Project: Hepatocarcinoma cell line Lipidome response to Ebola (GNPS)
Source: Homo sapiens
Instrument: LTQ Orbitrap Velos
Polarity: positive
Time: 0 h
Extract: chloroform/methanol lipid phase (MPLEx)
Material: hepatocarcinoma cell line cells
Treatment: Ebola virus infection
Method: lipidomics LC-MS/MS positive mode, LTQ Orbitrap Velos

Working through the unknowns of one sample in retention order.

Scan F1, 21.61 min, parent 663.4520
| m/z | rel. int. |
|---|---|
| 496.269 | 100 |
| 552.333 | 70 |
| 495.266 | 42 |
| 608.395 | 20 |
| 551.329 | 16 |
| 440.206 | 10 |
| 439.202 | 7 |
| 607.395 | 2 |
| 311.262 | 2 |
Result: [M+H]+ of C42H63O4P, probably Tris(2,4-di-tert-butylphenyl)phosphate, CC(C)(C)c1ccc(OP(=O)(Oc2ccc(C(C)(C)C)cc2C(C)(C)C)Oc2ccc(C(C)(C)C)cc2C(C)(C)C)c(C(C)(C)C)c1.

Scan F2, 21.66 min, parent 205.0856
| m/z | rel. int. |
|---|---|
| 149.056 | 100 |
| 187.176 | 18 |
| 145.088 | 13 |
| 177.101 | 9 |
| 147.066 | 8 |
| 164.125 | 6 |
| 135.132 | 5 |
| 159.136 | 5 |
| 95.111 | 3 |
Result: Best ion formula, uncertain: C12H13O3+. This scan alone may not settle the call. Much of the strong signal is not assigned to this ion.

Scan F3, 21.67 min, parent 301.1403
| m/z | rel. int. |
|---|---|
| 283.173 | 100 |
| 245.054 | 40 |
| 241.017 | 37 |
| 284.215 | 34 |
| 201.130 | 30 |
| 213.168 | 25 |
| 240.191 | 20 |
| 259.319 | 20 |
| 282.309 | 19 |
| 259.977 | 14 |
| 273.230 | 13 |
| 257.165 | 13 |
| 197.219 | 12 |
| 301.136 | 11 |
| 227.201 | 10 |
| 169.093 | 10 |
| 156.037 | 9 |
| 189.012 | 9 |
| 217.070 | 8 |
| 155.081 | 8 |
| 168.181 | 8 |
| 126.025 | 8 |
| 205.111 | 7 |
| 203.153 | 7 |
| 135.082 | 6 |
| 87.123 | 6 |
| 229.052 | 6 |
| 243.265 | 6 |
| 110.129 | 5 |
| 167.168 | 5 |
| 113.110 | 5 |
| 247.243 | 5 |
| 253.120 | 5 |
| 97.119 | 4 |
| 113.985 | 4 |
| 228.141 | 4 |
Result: Best ion formula, uncertain: C16H22NaO4+. Much of the strong signal is not assigned to this ion.

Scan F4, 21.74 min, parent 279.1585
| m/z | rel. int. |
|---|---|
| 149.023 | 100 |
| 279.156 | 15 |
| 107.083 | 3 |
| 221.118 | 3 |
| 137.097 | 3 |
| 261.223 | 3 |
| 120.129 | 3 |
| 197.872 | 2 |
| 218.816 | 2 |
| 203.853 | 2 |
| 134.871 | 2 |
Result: C16H23O4+; most likely C16H22O4 as [M+H]+. No structure assigned. This scan alone may not settle the call.
Peak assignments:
  149.023 C8H5O3+
  279.156 precursor
Ranked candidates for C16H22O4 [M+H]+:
  Dibutyl phthalate, CCCCOC(=O)c1ccccc1C(=O)OCCCC (29%)
  Diisobutyl phthalate, CC(C)COC(=O)c1ccccc1C(=O)OCC(C)C (8%)
  Octyl hydrogen phthalate, CCCCCCCCOC(=O)c1ccccc1C(=O)O (5%)
  Butyl isobutyl phthalate, CCCCOC(=O)c1ccccc1C(=O)OCC(C)C (3%)
  none of these (55%)

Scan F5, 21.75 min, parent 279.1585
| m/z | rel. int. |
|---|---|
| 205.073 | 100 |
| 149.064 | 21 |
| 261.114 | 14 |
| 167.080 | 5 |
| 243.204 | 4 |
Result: The ion is C16H23O4+. This scan alone may not settle the call. Much of the strong signal is not assigned to this ion.

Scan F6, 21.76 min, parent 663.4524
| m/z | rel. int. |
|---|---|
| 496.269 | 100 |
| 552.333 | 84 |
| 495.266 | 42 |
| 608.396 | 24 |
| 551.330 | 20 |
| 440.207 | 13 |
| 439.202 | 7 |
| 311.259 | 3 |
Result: [M+H]+ of C42H63O4P, probably Tris(2,4-di-tert-butylphenyl)phosphate, CC(C)(C)c1ccc(OP(=O)(Oc2ccc(C(C)(C)C)cc2C(C)(C)C)Oc2ccc(C(C)(C)C)cc2C(C)(C)C)c(C(C)(C)C)c1.

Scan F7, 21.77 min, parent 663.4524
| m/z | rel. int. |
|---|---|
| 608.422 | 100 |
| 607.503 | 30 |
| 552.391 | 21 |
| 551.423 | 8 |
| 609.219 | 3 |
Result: The ion is C42H64O4P+. This scan alone may not settle the call.

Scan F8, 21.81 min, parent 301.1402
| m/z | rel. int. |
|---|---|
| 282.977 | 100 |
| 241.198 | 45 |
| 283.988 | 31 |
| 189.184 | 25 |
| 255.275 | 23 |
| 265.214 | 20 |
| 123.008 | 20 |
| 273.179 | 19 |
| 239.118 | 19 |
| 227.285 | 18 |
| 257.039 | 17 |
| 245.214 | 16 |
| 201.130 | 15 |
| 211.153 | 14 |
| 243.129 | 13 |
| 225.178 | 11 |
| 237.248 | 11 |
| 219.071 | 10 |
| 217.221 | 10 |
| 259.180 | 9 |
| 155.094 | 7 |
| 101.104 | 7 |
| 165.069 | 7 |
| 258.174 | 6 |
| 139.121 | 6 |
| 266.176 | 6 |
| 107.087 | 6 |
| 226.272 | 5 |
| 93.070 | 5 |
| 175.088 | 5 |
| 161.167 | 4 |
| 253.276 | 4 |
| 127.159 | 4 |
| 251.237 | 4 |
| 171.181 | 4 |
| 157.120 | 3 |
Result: The ion is C16H22NaO4+. Another ion of the same compound would help confirm this. Much of the strong signal is not assigned to this ion.

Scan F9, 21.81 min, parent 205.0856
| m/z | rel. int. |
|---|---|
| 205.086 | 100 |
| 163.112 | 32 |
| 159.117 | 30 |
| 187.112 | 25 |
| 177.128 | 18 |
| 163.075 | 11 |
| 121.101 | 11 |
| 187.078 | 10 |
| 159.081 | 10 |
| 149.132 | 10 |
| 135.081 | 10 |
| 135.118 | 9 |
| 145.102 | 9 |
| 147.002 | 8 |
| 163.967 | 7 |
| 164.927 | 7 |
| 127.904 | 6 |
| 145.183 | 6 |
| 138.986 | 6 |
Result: Best ion formula, uncertain: C12H13O3+. This scan alone may not settle the call.

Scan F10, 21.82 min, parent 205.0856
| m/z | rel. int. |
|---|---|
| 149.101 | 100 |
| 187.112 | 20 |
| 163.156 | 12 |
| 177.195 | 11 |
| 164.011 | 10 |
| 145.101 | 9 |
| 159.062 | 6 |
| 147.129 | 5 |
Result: Best ion formula, uncertain: C12H13O3+. This scan alone may not settle the call. Much of the strong signal is not assigned to this ion.

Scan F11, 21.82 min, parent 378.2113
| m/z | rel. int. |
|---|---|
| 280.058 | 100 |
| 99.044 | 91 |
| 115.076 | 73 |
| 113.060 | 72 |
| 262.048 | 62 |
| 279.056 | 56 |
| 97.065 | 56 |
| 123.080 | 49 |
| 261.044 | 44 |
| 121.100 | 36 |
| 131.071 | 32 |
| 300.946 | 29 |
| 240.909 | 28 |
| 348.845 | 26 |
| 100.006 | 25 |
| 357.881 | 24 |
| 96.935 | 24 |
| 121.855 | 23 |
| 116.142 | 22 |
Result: Best ion formula, uncertain: C17H32NO8+. This spectrum alone may not be enough to confirm it.

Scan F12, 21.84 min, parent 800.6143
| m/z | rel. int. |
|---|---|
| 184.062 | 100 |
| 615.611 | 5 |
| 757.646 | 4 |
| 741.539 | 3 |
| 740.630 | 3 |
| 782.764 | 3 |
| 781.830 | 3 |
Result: Best ion formula, uncertain: C45H87NO8P+. Much of the strong signal is not assigned to this ion.

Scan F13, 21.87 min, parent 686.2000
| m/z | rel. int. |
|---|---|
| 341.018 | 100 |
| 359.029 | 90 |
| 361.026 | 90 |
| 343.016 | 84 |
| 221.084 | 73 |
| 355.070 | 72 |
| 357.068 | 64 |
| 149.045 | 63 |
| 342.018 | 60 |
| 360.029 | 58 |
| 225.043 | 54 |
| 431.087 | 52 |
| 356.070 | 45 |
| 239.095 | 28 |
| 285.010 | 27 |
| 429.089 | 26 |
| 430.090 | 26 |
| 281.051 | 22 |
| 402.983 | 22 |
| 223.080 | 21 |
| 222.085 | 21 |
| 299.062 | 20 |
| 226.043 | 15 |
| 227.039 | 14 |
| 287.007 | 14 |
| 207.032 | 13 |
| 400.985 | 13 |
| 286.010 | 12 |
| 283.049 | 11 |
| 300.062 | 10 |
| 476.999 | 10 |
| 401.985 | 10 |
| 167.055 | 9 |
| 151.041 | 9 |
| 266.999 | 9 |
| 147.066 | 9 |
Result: Fragments with one fitting formula: 149.045 C5H9O5+, 147.066 C6H11O4+.

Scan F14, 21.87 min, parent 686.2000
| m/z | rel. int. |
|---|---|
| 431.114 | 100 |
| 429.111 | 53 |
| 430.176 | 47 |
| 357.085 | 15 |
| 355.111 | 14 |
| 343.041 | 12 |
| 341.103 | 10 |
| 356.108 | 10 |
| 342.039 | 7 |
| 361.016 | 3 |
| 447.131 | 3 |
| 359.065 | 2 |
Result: Likely siloxane background ion. This scan alone may not settle the call.

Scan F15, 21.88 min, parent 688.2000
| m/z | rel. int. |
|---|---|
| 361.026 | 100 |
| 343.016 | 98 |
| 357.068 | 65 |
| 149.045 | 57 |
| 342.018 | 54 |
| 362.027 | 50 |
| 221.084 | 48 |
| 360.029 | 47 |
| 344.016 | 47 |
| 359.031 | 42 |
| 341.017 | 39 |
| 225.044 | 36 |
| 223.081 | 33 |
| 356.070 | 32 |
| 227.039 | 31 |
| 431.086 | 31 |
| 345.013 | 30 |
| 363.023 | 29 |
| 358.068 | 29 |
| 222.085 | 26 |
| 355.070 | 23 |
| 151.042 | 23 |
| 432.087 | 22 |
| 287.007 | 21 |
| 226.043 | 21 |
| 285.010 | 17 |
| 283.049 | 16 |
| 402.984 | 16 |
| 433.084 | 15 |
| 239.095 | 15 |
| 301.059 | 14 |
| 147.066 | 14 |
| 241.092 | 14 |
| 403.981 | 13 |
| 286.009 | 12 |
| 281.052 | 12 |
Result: Fragments with one fitting formula: 149.045 C5H9O5+.

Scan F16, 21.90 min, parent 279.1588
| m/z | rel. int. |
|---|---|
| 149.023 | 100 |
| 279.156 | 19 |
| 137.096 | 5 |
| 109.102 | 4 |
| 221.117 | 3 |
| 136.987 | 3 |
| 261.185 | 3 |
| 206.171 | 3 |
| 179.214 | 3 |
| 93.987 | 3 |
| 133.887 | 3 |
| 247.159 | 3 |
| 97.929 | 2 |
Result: [M+H]+ of C16H22O4; a weak lead is Dibutyl phthalate, CCCCOC(=O)c1ccccc1C(=O)OCCCC or something close to it.
Peak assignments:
  137.096 C9H13O+
  149.023 C8H5O3+
  279.156 precursor
Ranked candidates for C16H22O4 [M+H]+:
  Dibutyl phthalate, CCCCOC(=O)c1ccccc1C(=O)OCCCC (50%)
  Diisobutyl phthalate, CC(C)COC(=O)c1ccccc1C(=O)OCC(C)C (7%)
  MEHP, CCCCC(CC)COC(=O)c1ccccc1C(=O)O (5%)
  none of these (38%)
